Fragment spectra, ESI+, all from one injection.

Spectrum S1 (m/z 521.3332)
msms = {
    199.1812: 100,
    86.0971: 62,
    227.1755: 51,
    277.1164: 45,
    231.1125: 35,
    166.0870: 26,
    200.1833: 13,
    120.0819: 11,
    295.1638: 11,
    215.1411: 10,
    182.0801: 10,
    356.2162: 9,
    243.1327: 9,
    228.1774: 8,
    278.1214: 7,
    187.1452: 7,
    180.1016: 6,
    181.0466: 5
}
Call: Ion C27H45N4O6+, likely [M+H]+ of C27H44N4O6; structure open. This scan alone may not settle the call. tR 4.1 min.
Peak formulas, by exact mass: m/z 231.1125 C13H15N2O2+ | m/z 227.1755 C12H23N2O2+ | m/z 215.1411 C13H17N3+• | m/z 199.1812 C11H23N2O+ | m/z 187.1452 C9H19N2O2+ | m/z 182.0801 C7H10N4O2+• | m/z 181.0466 C4H9N2O6+ | m/z 180.1016 C10H14NO2+ | m/z 166.0870 C9H12NO2+ | m/z 120.0819 C8H10N+ | m/z 86.0971 C5H12N+

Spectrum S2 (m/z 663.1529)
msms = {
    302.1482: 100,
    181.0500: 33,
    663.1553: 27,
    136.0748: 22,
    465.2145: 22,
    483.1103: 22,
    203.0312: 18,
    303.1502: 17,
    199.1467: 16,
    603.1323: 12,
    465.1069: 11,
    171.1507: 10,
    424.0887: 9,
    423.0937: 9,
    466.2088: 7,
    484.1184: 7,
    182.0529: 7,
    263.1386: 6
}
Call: Ion C28H32NaO17+, likely [M+Na]+ of C28H32O17; structure open. This scan alone may not settle the call. tR 4.2 min.
Peak formulas, by exact mass: m/z 663.1553 C28H32NaO17+ (precursor) | m/z 603.1323 C26H28NaO15+ loss of C2H4O2 | m/z 483.1103 C19H24NaO13+ | m/z 423.0937 C19H19O11+ | m/z 302.1482 C16H23NaO4+• | m/z 203.0312 C9H8NaO4+ | m/z 181.0500 C9H9O4+

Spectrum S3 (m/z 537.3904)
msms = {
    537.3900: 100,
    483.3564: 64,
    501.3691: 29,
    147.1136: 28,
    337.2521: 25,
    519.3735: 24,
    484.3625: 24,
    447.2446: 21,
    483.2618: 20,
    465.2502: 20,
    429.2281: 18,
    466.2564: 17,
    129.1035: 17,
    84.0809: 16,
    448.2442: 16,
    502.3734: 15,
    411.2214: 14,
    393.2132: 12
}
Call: Ion C30H53N2O6+, likely [M+H]+ of C30H52N2O6; structure open. tR 4.7 min.

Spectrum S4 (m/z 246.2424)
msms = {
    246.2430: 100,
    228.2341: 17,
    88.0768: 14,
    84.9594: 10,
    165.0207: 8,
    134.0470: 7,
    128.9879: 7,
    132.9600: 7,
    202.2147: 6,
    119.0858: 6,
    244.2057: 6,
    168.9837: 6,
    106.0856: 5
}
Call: Composition C14H32NO2+; not identified further. This scan alone may not settle the call. tR 4.9 min.

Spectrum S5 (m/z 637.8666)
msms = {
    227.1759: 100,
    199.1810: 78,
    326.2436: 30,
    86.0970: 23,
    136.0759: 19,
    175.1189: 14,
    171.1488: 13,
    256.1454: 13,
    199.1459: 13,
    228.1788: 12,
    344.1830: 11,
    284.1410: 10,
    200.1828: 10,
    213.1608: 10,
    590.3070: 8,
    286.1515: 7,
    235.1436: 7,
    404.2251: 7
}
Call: Low-mass fragments fit 136.0759 C8H10NO+, 86.0970 C5H12N+. Often a marker: 136.0759 (tyrosine immonium), 86.0970 (leucine or isoleucine immonium); isomers are possible. No confident formula. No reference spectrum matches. tR 4.3 min.

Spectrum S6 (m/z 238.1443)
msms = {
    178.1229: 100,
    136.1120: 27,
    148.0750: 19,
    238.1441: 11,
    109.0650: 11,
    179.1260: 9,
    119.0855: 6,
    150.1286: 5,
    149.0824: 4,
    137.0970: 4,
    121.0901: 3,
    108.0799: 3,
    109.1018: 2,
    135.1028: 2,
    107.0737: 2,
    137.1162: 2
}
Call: Ion C13H20NO3+, likely [M+H]+ of C13H19NO3; structure open. tR 5.4 min.
Peak formulas, by exact mass: m/z 238.1441 C13H20NO3+ (precursor) | m/z 178.1229 C11H16NO+ loss of C2H4O2 | m/z 150.1286 C10H16N+ loss of C3H4O3 | m/z 148.0750 C9H10NO+ loss of C4H10O2 | m/z 136.1120 C9H14N+ | m/z 119.0855 C9H11+ | m/z 109.0650 C7H9O+

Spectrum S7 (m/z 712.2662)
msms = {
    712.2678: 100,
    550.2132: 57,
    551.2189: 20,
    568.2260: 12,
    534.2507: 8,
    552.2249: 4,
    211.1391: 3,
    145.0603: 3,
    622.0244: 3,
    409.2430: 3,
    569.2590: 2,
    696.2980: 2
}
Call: Losses from the precursor: C6H10O5 to 550.2132. Low-mass fragments fit 145.0603 C5H9N2O3+. Formula candidates: C37H43N3NaO8S+, score 0.19. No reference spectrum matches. tR 4.4 min.

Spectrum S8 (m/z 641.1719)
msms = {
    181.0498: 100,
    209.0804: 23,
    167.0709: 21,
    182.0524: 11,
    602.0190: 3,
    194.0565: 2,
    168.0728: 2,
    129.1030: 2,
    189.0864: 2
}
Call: Ion formula probably C28H33O17+. Another ion of the same compound would help confirm this. tR 4.2 min.
Peak formulas, by exact mass: m/z 209.0804 C11H13O4+ | m/z 181.0498 C9H9O4+ | m/z 167.0709 C9H11O3+

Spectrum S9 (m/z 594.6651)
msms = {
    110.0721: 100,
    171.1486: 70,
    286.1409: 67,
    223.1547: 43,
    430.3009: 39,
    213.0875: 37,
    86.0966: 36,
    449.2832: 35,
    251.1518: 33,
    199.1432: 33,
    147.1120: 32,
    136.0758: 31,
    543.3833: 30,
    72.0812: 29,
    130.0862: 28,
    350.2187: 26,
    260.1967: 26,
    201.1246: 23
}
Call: Low-mass fragments fit 136.0758 C8H10NO+, 130.0862 C6H12NO2+, 86.0966 C5H12N+, 72.0812 C4H10N+. Often a marker: 136.0758 (tyrosine immonium), 86.0966 (leucine or isoleucine immonium); isomers are possible. No confident formula. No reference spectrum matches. tR 4.1 min.

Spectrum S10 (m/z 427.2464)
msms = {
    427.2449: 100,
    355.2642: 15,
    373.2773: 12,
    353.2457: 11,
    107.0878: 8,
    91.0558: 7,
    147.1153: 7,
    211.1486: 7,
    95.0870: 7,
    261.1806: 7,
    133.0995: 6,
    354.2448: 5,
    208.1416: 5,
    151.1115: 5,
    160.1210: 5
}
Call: Ion formula probably C24H36NaO5+. This scan alone may not settle the call. tR 5.1 min.

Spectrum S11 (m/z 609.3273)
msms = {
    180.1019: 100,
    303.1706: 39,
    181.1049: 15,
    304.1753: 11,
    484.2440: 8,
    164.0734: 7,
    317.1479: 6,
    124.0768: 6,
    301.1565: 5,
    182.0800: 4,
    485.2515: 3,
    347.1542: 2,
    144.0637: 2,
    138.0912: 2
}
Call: Ion C33H45N4O7+, likely [M+H]+ of C33H44N4O7; structure open. tR 4.9 min.
Candidates for C33H44N4O7 [M+H]+, with the chance of each: CCC1=C(C)C(Cc2[nH]c(Cc3[nH]c(CC4NC(=O)C(C)=C4CCO)c(C)c3CCC(=O)O)c(CCC(=O)O)c2C)NC1=O: 0.30 | CC=C1C(=O)NC(Cc2[nH]c(Cc3[nH]c(=CC4NC(=O)C(C)C4CC)c(=CO)c3CCC(=O)O)c(CCC(=O)O)c2C)C1C: 0.04 | CCC1C(=O)NC(Cc2[nH]c(Cc3[nH]c(C=C4NC(=O)C(C)C4CC)c(C)c3CCC(=O)O)c(CCC(=O)O)c2C)C1=CO: 0.04 | other: 0.62
Peak formulas, by exact mass: m/z 484.2440 C26H34N3O6+ | m/z 303.1706 C17H23N2O3+ | m/z 180.1019 C10H14NO2+ | m/z 124.0768 C7H10NO+

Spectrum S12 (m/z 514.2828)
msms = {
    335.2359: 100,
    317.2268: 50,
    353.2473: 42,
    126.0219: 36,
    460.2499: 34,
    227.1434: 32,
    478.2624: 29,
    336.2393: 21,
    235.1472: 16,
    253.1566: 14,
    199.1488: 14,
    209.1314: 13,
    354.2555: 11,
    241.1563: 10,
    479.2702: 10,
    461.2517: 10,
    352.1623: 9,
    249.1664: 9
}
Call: Composition C26H44NO7S+; not identified further. Likely class: Steroids and steroid derivatives. tR 4.6 min.
Peak formulas, by exact mass: m/z 478.2624 C26H40NO5S+ loss of 2 H2O | m/z 460.2499 C23H40O7S+• | m/z 354.2555 C24H34O2+• | m/z 353.2473 C24H33O2+ | m/z 317.2268 C24H29+ | m/z 249.1664 C16H25S+ | m/z 227.1434 C16H19O+ | m/z 199.1488 C15H19+ | m/z 126.0219 C2H8NO3S+

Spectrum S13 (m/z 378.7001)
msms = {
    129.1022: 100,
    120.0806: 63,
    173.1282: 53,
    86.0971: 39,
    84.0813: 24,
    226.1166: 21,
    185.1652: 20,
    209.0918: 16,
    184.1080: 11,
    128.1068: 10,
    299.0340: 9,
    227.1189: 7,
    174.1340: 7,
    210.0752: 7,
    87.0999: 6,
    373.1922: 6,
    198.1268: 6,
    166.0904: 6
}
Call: Low-mass fragments fit 129.1022 C6H13N2O+, 128.1068 C7H14NO+, 120.0806 C8H10N+, 86.0971 C5H12N+, 84.0813 C5H10N+. Often a marker: 120.0806 (phenylalanine immonium), 86.0971 (leucine or isoleucine immonium), 84.0813 (lysine or pipecolate immonium); isomers are possible. No confident formula. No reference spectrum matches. tR 4.0 min.

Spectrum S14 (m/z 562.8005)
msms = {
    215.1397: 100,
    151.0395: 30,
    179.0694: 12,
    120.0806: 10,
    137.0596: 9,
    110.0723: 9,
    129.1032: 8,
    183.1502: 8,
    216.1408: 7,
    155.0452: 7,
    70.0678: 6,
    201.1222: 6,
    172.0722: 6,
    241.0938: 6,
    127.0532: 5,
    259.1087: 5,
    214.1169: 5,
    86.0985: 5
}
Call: Low-mass fragments fit 155.0452 C6H7N2O3+, 120.0806 C8H10N+. No confident formula. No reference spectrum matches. tR 4.2 min.

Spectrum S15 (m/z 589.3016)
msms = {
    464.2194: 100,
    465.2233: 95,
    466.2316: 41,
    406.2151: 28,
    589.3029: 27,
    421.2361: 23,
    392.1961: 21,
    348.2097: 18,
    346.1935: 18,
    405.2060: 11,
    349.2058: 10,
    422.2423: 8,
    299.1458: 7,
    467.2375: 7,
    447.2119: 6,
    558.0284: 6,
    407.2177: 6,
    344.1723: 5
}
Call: Ion C33H41N4O6+, likely [M+H]+ of C33H40N4O6; structure open. tR 5.0 min.
Candidates for C33H40N4O6 [M+H]+, with the chance of each: CC=C1C(=CC2=NC(=Cc3[nH]c(CC4NC(=O)C(CC)=C4C)c(C)c3CCC(=O)O)C(CCC(=O)O)=C2C)NC(=O)C1C (in silico): 0.13 | other: 0.87
Peak formulas, by exact mass: m/z 589.3029 C33H41N4O6+ (precursor) | m/z 464.2194 C26H30N3O5+ | m/z 421.2361 C25H31N3O3+• | m/z 405.2060 C26H29O4+ | m/z 392.1961 C23H26N3O3+ | m/z 348.2097 C24H28O2+• | m/z 346.1935 C24H26O2+•

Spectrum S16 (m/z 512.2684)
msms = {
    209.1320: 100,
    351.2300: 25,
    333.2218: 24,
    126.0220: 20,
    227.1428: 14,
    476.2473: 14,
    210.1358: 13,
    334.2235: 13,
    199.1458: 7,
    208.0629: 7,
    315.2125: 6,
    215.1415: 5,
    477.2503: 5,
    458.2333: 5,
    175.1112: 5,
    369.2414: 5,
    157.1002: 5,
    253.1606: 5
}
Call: Ion C26H42NO7S+, likely [M+H]+ of C26H41NO7S; structure open. tR 4.4 min.
Candidates for C26H41NO7S [M+H]+, with the chance of each: CC(CCC(=O)NCCS(=O)(=O)O)C1CCC2C3C(O)CC4=CC(=O)CCC4(C)C3CC(O)C12C (in silico): 0.11 | other: 0.89
Peak formulas, by exact mass: m/z 476.2473 C26H38NO5S+ loss of 2 H2O | m/z 369.2414 C24H33O3+ | m/z 334.2235 C16H32NO6+ | m/z 333.2218 C24H29O+ | m/z 227.1428 C16H19O+ | m/z 209.1320 C16H17+ | m/z 175.1112 C12H15O+ | m/z 126.0220 C2H8NO3S+

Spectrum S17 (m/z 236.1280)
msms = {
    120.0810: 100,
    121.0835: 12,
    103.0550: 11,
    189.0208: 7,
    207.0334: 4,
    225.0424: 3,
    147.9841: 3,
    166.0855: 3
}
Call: Likely calcium adduct ion: CaC8H21N4Na+. This scan alone may not settle the call. tR 4.5 min.

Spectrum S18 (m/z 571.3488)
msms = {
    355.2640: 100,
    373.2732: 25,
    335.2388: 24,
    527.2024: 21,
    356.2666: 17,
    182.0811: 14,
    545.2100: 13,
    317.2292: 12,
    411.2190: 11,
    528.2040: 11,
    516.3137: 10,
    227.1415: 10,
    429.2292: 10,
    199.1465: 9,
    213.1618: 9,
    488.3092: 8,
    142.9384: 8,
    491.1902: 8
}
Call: Ion C30H51O10+, likely [M+H]+ of C30H50O10; structure open. Much of the strong signal is not assigned to this ion. tR 5.2 min.

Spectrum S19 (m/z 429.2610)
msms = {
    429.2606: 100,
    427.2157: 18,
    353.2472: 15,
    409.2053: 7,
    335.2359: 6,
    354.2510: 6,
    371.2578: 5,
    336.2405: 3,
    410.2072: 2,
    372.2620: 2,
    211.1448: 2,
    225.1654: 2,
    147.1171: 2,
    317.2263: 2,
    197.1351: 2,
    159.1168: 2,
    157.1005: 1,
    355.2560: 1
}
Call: Composition C24H38NaO5+; not identified further. This scan alone may not settle the call. tR 5.3 min.

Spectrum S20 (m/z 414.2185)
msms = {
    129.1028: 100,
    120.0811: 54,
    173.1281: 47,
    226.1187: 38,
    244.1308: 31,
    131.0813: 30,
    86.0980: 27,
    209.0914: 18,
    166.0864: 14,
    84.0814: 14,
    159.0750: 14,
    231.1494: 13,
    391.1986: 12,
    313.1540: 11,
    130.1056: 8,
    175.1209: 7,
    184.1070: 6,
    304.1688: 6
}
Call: Low-mass fragments fit 131.0813 C5H11N2O2+, 129.1028 C6H13N2O+, 120.0811 C8H10N+, 84.0814 C5H10N+. Often a marker: 120.0811 (phenylalanine immonium); isomers are possible. No confident formula. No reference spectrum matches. tR 4.1 min.

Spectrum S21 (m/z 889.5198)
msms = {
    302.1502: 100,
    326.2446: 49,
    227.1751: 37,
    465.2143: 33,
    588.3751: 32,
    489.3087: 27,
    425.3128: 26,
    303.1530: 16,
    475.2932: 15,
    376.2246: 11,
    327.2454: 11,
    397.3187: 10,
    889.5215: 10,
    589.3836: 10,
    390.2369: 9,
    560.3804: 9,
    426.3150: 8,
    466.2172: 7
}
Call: [M+H]+ of C47H68N8O9; a weak lead is CC(C)CC(N)C(=O)NC(CC(C)C)C(=O)NC(C(=O)NC(C(=O)NC(Cc1ccc(O)cc1)C(=O)N1CCCC1C(=O)NC(Cc1c[nH]c2ccccc12)C(=O)O)C(C)C)C(C)C or something close to it. Likely class: Polypeptides. tR 4.8 min.
Candidates for C47H68N8O9 [M+H]+, with the chance of each: CC(C)CC(N)C(=O)NC(CC(C)C)C(=O)NC(C(=O)NC(C(=O)NC(Cc1ccc(O)cc1)C(=O)N1CCCC1C(=O)NC(Cc1c[nH]c2ccccc12)C(=O)O)C(C)C)C(C)C: 0.67 | other: 0.33
Peak formulas, by exact mass: m/z 889.5215 C47H69N8O9+ (precursor) | m/z 588.3751 C31H50N5O6+ | m/z 397.3187 C21H41N4O3+ | m/z 326.2446 C17H32N3O3+ | m/z 302.1502 C16H20N3O3+ | m/z 227.1751 C12H23N2O2+

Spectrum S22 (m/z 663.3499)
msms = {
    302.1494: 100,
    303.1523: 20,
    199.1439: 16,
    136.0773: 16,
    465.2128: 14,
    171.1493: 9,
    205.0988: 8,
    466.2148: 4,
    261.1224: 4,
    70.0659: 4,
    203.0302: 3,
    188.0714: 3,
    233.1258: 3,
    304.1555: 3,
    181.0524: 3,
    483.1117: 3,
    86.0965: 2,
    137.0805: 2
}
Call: [M+H]+ of C35H46N6O7; probably Tynorphin, CC(C)C(N)C(=O)NC(C(=O)NC(Cc1ccc(O)cc1)C(=O)N1CCCC1C(=O)NC(Cc1c[nH]c2ccccc12)C(=O)O)C(C)C or a near isomer. Likely class: Polypeptides. tR 4.2 min.
Candidates for C35H46N6O7 [M+H]+, with the chance of each: Tynorphin, CC(C)C(N)C(=O)NC(C(=O)NC(Cc1ccc(O)cc1)C(=O)N1CCCC1C(=O)NC(Cc1c[nH]c2ccccc12)C(=O)O)C(C)C: 0.75 | other: 0.25
Peak formulas, by exact mass: m/z 465.2128 C25H29N4O5+ | m/z 302.1494 C16H20N3O3+ | m/z 199.1439 C10H19N2O2+ | m/z 171.1493 C9H19N2O+

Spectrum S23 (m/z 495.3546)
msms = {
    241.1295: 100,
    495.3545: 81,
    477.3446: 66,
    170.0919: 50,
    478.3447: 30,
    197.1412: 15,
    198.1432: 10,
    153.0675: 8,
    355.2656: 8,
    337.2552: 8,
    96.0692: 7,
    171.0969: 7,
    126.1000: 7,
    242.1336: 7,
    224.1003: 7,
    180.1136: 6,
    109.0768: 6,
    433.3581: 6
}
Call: Ion formula probably C26H47N4O5+. This scan alone may not settle the call. tR 5.2 min.
Candidates for C26H46N4O5 [M+H]+, with the chance of each: Cn1cncc1CC(NC(=O)CCNC(=O)CCCCCCCCCCCCCCCO)C(=O)O (in silico): 0.06 | CCCCCCCCCCCCCC(O)CC(=O)NCCC(=O)NC(Cc1cncn1C)C(=O)O (in silico): 0.05 | other: 0.89
Peak formulas, by exact mass: m/z 495.3545 C26H47N4O5+ (precursor) | m/z 477.3446 C26H45N4O4+ loss of H2O | m/z 241.1295 C10H17N4O3+ | m/z 180.1136 C9H14N3O+ | m/z 170.0919 C7H12N3O2+ | m/z 109.0768 C6H9N2+

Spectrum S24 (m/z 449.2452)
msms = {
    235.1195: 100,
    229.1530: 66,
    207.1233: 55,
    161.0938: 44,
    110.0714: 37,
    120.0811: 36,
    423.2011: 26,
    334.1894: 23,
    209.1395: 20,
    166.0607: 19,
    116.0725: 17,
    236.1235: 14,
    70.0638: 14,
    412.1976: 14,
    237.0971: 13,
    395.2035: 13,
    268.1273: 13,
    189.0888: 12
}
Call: Likely magnesium adduct ion: MgC17H37N4O8+. tR 4.0 min.

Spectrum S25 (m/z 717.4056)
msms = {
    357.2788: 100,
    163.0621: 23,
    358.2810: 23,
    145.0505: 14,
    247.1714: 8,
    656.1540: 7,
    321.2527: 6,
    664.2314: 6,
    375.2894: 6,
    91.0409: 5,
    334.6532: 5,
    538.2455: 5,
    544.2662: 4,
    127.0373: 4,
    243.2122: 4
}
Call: Ion formula probably C36H61O14+. Another ion of the same compound would help confirm this. tR 5.4 min.
Peak formulas, by exact mass: m/z 375.2894 C24H39O3+ | m/z 357.2788 C24H37O2+ | m/z 145.0505 C6H9O4+

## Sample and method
Source: Acinonyx jubatus
Acquired on: maXis
Preparation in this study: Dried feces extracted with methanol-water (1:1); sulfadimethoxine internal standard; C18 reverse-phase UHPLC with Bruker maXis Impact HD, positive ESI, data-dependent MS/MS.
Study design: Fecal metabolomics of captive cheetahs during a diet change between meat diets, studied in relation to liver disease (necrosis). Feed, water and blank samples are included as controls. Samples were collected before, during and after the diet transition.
Material: feces
Health: healthy
Method: C18 positive ESI maXis
Study: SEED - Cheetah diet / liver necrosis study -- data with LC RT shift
